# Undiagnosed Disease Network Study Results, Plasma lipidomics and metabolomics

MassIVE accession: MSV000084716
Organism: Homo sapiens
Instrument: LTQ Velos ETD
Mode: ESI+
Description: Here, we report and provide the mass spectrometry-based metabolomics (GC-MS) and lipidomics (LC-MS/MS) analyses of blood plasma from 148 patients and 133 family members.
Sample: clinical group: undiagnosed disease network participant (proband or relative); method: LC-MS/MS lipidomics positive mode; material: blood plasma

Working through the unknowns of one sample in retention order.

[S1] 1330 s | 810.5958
strong at m/z 146.982 [C2H5NaO4P+]	605.551 [C39H73O4+]	627.532 [C39H72NaO4+]	751.525 [C41H77NaO8P+ loss of C3H9N]	810.598 [C44H86NNaO8P+ precursor].
weak at m/z 184.073	467.254	626.575	750.568.
Interpretation: Tentative composition C44H86NNaO8P+. This scan alone may not settle the call. (p = 0.74)

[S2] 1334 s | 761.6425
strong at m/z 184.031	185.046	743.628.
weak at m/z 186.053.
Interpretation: Tentative composition C43H88N2O6P+. The selected precursor is its M+2 isotope peak. (p = 0.55)

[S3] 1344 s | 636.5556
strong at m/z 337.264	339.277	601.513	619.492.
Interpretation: Tentative composition C39H74NO5+.
